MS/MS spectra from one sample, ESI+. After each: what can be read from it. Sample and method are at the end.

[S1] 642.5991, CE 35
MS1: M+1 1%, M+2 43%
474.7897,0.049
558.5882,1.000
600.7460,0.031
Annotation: Likely inorganic or metal-containing ion. (p = 0.65). Retention time: 10.9 min.

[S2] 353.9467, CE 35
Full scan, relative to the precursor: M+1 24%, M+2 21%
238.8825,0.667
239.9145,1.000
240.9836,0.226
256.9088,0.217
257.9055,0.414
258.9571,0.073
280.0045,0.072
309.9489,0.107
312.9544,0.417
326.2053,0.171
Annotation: Likely inorganic or metal-containing ion. (p = 0.65). Retention time: 9.7 min.

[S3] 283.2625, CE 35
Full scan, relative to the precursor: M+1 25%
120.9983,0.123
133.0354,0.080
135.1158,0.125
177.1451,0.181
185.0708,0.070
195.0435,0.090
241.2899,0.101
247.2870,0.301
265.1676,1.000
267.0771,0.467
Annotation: Ion formula probably C18H35O2+. This spectrum alone may not be enough to confirm it. Some main peaks are unassigned, so the spectrum may be mixed. Retention time: 8.0 min.

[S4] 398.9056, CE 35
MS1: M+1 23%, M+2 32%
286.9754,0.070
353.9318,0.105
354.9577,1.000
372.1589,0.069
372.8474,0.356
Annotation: Likely inorganic or metal-containing ion. (p = 0.65). Retention time: 9.7 min.

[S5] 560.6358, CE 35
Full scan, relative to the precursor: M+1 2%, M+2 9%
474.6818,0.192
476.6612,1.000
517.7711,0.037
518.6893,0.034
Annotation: Likely inorganic or metal-containing ion. (p = 0.65). Retention time: 11.0 min.

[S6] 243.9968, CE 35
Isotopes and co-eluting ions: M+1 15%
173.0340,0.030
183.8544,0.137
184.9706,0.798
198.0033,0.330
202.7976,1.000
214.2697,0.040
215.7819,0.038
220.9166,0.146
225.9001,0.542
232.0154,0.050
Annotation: Likely inorganic or metal-containing ion. (p = 0.65). Retention time: 9.4 min.

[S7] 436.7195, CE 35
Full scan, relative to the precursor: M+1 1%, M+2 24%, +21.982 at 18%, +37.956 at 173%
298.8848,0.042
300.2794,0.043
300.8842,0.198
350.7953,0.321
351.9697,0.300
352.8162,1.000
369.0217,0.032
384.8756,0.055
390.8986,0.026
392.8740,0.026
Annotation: Likely inorganic or metal-containing ion. (p = 0.65). Retention time: 11.0 min.

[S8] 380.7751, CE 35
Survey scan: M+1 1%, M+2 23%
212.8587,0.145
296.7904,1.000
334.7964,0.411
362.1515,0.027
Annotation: Likely inorganic or metal-containing ion. (p = 0.65). Retention time: 11.2 min.

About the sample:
Listed for the study as a whole: Petroselinum crispum, blank sample
MS platform: LTQ-FT (Thermo Fisher Scientific)
This injection: organism: Petroselinum crispum; cultivar: Paramount; treatment: cultivation shelf grown, 34S labeled
Project: LC-MS analysis of parsley
Repository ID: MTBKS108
